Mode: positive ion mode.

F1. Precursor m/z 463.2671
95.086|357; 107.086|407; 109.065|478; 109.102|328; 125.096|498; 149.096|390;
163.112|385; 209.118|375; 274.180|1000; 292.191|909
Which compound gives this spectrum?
Fragments with one fitting formula: 163.112 C11H15O+, 149.096 C10H13O+, 125.096 C8H13O+, 109.102 C8H13+, 109.065 C7H9O+, 107.086 C8H11+, 95.086 C7H11+. tR 257 s.

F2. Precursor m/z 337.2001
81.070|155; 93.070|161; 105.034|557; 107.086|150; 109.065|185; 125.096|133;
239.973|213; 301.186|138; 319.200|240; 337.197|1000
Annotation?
Fragments with one fitting formula: 125.096 C8H13O+, 109.065 C7H9O+, 107.086 C8H11+, 93.070 C7H9+, 81.070 C6H9+. tR 258 s.

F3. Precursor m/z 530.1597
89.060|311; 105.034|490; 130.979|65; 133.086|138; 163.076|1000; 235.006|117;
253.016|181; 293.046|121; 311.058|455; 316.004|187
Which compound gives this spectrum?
Fragments with one fitting formula: 133.086 C6H13O3+, 89.060 C4H9O2+. Often a marker: 89.060 (polyethylene glycol unit); isomers are possible. tR 256 s.

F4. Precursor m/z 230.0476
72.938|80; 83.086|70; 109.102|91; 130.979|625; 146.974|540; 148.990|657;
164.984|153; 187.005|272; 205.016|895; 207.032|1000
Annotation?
Fragments with one fitting formula: 83.086 C6H11+. tR 260 s.

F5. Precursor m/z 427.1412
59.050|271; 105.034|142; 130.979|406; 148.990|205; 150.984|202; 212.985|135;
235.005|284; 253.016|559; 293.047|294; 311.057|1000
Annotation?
Fragments with one fitting formula: 59.050 C3H7O+. tR 256 s.

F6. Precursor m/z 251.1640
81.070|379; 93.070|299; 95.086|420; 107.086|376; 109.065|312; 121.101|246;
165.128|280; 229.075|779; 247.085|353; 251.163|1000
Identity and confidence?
Fragments with one fitting formula: 165.128 C11H17O+, 121.101 C9H13+, 109.065 C7H9O+, 107.086 C8H11+, 95.086 C7H11+, 93.070 C7H9+, 81.070 C6H9+. tR 263 s.

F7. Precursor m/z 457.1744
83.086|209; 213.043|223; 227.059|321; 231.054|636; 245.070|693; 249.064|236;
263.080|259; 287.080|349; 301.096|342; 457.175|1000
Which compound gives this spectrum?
Candidate ion formulas, none certain: C19H29N4O7S+ (score 0.18, explains 100%). Fragments with one fitting formula: 83.086 C6H11+. tR 262 s.

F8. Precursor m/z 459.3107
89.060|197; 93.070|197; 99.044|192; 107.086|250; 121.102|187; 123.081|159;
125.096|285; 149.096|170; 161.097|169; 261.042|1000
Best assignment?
Fragments with one fitting formula: 149.096 C10H13O+, 125.096 C8H13O+, 123.081 C8H11O+, 121.102 C9H13+, 107.086 C8H11+, 99.044 C5H7O2+, 93.070 C7H9+, 89.060 C4H9O2+. Often a marker: 89.060 (polyethylene glycol unit); isomers are possible. tR 260 s.

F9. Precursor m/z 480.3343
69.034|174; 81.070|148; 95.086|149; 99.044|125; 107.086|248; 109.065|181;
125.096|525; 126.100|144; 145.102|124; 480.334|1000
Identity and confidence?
Candidate ion formulas, none certain: C26H47N3O3P+ (score 0.09, explains 95%). Fragments with one fitting formula: 125.096 C8H13O+, 109.065 C7H9O+, 107.086 C8H11+, 99.044 C5H7O2+, 95.086 C7H11+, 81.070 C6H9+, 69.034 C4H5O+. tR 257 s.

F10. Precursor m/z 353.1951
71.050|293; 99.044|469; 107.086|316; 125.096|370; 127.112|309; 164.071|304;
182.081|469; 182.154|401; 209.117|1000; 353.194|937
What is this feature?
Fragments with one fitting formula: 127.112 C8H15O+, 125.096 C8H13O+, 107.086 C8H11+, 99.044 C5H7O2+, 71.050 C4H7O+. tR 257 s.

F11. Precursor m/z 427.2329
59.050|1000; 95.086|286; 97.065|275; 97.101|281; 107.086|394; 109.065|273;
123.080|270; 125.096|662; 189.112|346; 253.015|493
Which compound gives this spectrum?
Fragments with one fitting formula: 125.096 C8H13O+, 123.080 C8H11O+, 109.065 C7H9O+, 107.086 C8H11+, 97.101 C7H13+, 97.065 C6H9O+, 95.086 C7H11+, 59.050 C3H7O+. tR 258 s.

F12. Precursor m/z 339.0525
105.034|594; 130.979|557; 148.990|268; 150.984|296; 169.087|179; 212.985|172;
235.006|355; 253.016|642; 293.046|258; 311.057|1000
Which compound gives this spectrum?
Likely iron adduct ion: FeC14H19O6+. (p = 0.56). tR 256 s.

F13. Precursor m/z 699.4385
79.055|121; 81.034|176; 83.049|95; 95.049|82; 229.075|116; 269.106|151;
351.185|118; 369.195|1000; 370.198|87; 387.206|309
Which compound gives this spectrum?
Fragments with one fitting formula: 95.049 C6H7O+, 83.049 C5H7O+, 81.034 C5H5O+, 79.055 C6H7+. tR 264 s.

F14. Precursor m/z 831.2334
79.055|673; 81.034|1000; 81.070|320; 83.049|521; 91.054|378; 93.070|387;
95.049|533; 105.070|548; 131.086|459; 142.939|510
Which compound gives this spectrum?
Fragments with one fitting formula: 131.086 C10H11+, 105.070 C8H9+, 95.049 C6H7O+, 93.070 C7H9+, 91.054 C7H7+, 83.049 C5H7O+, 81.070 C6H9+, 81.034 C5H5O+, 79.055 C6H7+. Often a marker: 91.054 (benzyl or tropylium); isomers are possible. tR 264 s.

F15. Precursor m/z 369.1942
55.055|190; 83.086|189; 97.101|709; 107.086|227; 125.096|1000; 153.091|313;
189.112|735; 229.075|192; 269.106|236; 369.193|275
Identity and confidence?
Candidate ion formulas, none certain: C16H33O7S+ (score 0.88, explains 97%). The first would be C16H32O7S as [M+H]+. If C16H33O7S+: assigned ions: 269.106 C10H21O6S+, 229.075 C7H17O6S+, 189.112 C9H17O4+, 153.091 C9H13O2+, 125.096 C8H13O+, 107.086 C8H11+, 97.101 C7H13+, 83.086 C6H11+, 55.055 C4H7+. tR 264 s.

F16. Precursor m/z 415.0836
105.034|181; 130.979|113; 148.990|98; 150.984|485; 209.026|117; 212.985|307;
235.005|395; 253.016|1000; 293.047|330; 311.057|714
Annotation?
Likely iron adduct ion: FeC17H26NO5Cl+. (p = 0.63). tR 260 s.

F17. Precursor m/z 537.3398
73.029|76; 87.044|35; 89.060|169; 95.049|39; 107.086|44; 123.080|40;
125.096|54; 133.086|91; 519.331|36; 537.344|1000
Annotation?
Tentative composition C30H49O8+. Another ion of the same compound would help confirm this. (p = 0.57). tR 258 s.
Peaks: 73.029 = C3H5O2+; 87.044 = C4H7O2+; 95.049 = C6H7O+; 107.086 = C8H11+; 123.080 = C8H11O+; 125.096 = C8H13O+; 519.331 = C30H47O7+ (loss of H2O); 537.344 = C30H49O8+ (precursor)

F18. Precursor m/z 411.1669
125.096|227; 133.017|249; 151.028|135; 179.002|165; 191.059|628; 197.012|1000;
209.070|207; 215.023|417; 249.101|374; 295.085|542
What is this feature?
Fragments with one fitting formula: 125.096 C8H13O+. tR 254 s.

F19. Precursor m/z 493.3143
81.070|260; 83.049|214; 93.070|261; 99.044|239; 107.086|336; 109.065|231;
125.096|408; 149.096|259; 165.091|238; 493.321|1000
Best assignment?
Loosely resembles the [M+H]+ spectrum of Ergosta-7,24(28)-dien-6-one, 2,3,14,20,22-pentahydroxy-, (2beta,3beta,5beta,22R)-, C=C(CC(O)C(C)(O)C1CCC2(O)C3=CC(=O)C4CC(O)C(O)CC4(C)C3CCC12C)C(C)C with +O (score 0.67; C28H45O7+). Candidate ion formulas, none certain: C28H45O7+ (score 0.28, explains 96%). Fragments with one fitting formula: 149.096 C10H13O+, 125.096 C8H13O+, 109.065 C7H9O+, 107.086 C8H11+, 99.044 C5H7O2+, 93.070 C7H9+, 83.049 C5H7O+, 81.070 C6H9+. tR 264 s.

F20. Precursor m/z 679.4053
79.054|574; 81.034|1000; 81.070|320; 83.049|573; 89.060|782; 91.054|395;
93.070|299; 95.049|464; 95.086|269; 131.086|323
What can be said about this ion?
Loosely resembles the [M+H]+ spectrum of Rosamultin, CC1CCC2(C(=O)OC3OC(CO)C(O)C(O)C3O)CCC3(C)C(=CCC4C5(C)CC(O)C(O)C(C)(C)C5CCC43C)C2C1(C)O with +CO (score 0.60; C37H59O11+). Candidate ion formulas, none certain: C37H59O11+ (score 0.70, explains 100%). The first would be C37H58O11 as [M+H]+. If C37H59O11+: peaks explained: 131.086 C10H11+, 95.086 C7H11+, 95.049 C6H7O+, 93.070 C7H9+, 91.054 C7H7+, 83.049 C5H7O+, 81.070 C6H9+, 81.034 C5H5O+, 79.054 C6H7+. tR 259 s.

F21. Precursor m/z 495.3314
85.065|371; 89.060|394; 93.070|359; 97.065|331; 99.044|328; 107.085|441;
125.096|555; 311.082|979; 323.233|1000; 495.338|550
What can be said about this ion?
Fragments with one fitting formula: 125.096 C8H13O+, 107.085 C8H11+, 99.044 C5H7O2+, 97.065 C6H9O+, 93.070 C7H9+, 89.060 C4H9O2+, 85.065 C5H9O+. Often a marker: 89.060 (polyethylene glycol unit); isomers are possible. tR 254 s.

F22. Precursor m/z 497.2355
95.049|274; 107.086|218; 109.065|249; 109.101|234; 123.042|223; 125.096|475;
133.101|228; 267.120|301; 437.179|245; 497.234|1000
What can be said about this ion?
Candidate ion formulas, none certain: C29H37O5S+ (score 0.25, explains 95%); C23H38NaO10+ (score 0.15, explains 100%). Fragments with one fitting formula: 133.101 C10H13+, 125.096 C8H13O+, 109.101 C8H13+, 109.065 C7H9O+, 107.086 C8H11+, 95.049 C6H7O+. tR 265 s.

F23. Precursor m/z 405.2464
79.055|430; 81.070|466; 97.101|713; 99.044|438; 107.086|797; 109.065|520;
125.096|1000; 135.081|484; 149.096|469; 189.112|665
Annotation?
C20H37O8+; most likely C20H36O8 as [M+H]+. No structure assigned. (p = 0.79). tR 265 s.
Peaks: 79.055 = C6H7+; 81.070 = C6H9+; 97.101 = C7H13+; 99.044 = C5H7O2+; 107.086 = C8H11+; 109.065 = C7H9O+; 125.096 = C8H13O+; 135.081 = C9H11O+; 149.096 = C10H13O+; 189.112 = C9H17O4+

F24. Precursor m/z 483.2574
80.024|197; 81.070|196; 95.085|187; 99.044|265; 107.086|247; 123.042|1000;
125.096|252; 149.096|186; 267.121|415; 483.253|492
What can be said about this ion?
Tentative composition C23H40NaO9+. (p = 0.59). tR 263 s.
Peaks: 81.070 = C6H9+; 95.085 = C7H11+; 99.044 = C5H7O2+; 107.086 = C8H11+; 123.042 = C5H8NaO2+; 125.096 = C8H13O+; 149.096 = C10H13O+; 267.121 = C12H20NaO5+; 483.253 = C23H40NaO9+ (precursor)

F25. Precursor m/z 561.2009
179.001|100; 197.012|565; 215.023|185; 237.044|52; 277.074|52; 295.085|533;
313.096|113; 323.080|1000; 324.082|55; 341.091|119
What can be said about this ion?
Candidate ion formulas, none certain: C26H33N4O8S+ (score 0.23, explains 98%). tR 261 s.

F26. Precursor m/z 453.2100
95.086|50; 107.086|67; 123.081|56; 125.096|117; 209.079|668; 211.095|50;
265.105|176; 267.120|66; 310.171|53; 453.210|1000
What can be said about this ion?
C21H34NaO9+; most likely C21H34O9 as [M+Na]+. No structure assigned. (p = 0.87). tR 259 s.
Peaks: 95.086 = C7H11+; 107.086 = C8H11+; 123.081 = C8H11O+; 125.096 = C8H13O+; 209.079 = C9H14NaO4+; 211.095 = C9H16NaO4+; 265.105 = C12H18NaO5+ (loss of C9H16O4); 267.120 = C12H20NaO5+ (loss of C9H14O4); 453.210 = C21H34NaO9+ (precursor)

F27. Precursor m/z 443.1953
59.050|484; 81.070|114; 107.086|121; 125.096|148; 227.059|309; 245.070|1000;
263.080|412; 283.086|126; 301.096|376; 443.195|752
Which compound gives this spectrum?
Candidate ion formulas, none certain: C19H31N4O6S+ (score 0.25, explains 100%). Fragments with one fitting formula: 125.096 C8H13O+, 107.086 C8H11+, 81.070 C6H9+, 59.050 C3H7O+. tR 265 s.

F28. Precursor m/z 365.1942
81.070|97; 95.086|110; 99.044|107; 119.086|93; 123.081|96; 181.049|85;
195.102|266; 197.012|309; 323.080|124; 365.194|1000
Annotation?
Tentative composition C18H30NaO6+. This scan alone may not settle the call. (p = 0.75). tR 259 s.
Peaks: 81.070 = C6H9+; 95.086 = C7H11+; 99.044 = C5H7O2+; 119.086 = C9H11+; 123.081 = C8H11O+; 181.049 = C9H9O4+ (loss of C9H21NaO2); 195.102 = C11H15O3+ (loss of C7H15NaO3); 365.194 = C18H30NaO6+ (precursor)

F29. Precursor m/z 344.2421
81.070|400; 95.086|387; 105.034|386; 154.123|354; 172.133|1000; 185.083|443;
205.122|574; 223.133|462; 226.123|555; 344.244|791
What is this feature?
Tentative composition C18H34NO5+. This scan alone may not settle the call. (p = 0.71). tR 255 s.
Peaks: 81.070 = C6H9+; 95.086 = C7H11+; 105.034 = C7H5O+; 154.123 = C9H16NO+ (loss of C9H18O4); 172.133 = C9H18NO2+ (loss of C9H16O3); 344.244 = C18H34NO5+ (precursor)

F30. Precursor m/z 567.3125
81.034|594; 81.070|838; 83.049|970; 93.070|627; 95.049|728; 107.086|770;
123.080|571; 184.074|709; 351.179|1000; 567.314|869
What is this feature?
Fragments with one fitting formula: 123.080 C8H11O+, 107.086 C8H11+, 95.049 C6H7O+, 93.070 C7H9+, 83.049 C5H7O+, 81.070 C6H9+, 81.034 C5H5O+. tR 257 s.

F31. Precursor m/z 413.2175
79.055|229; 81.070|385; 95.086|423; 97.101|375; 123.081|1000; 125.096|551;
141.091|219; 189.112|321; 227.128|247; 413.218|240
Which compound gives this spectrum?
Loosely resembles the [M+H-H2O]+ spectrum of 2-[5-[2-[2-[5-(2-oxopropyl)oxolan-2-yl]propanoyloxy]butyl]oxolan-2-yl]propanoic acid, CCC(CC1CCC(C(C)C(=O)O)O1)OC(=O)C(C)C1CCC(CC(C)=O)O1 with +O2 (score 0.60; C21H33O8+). Candidate ion formulas, none certain: C21H33O8+ (score 0.46, explains 91%); C22H29N4O4+ (score 0.41, explains 100%). Fragments with one fitting formula: 141.091 C8H13O2+, 125.096 C8H13O+, 123.081 C8H11O+, 97.101 C7H13+, 95.086 C7H11+, 81.070 C6H9+, 79.055 C6H7+. tR 259 s.

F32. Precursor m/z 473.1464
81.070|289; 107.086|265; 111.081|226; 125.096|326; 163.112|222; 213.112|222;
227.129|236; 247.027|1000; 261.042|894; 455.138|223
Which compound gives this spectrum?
Candidate ion formulas, none certain: C21H29O10S+ (score 0.52, explains 96%). The first would be C21H28O10S as [M+H]+. If C21H29O10S+: fragment formulas: 455.138 C21H27O9S+, 261.042 C10H13O6S+, 247.027 C9H11O6S+, 227.129 C12H19O4+, 213.112 C11H17O4+, 163.112 C11H15O+, 125.096 C8H13O+, 111.081 C7H11O+, 107.086 C8H11+, 81.070 C6H9+. Precursor loses H2O to 455.138. tR 260 s.

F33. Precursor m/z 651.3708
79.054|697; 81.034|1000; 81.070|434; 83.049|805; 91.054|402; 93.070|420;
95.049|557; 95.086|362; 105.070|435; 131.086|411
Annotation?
Candidate ion formulas, none certain: C33H56NaO11+ (score 0.13, explains 97%). Fragments with one fitting formula: 131.086 C10H11+, 105.070 C8H9+, 95.086 C7H11+, 95.049 C6H7O+, 93.070 C7H9+, 91.054 C7H7+, 83.049 C5H7O+, 81.070 C6H9+, 81.034 C5H5O+, 79.054 C6H7+. Often a marker: 91.054 (benzyl or tropylium); isomers are possible. tR 255 s.

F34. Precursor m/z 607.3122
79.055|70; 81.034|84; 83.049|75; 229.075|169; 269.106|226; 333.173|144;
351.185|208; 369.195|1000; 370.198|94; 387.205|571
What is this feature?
Tentative composition C33H43N4O7+. This scan alone may not settle the call. (p = 0.61). tR 262 s.
Peaks: 79.055 = C6H7+; 81.034 = C5H5O+; 83.049 = C5H7O+; 333.173 = C22H23NO2+•; 351.185 = C25H23N2+; 369.195 = C25H25N2O+; 387.205 = C22H29NO5+•

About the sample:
Mass spectrometer: Q Exactive
Sample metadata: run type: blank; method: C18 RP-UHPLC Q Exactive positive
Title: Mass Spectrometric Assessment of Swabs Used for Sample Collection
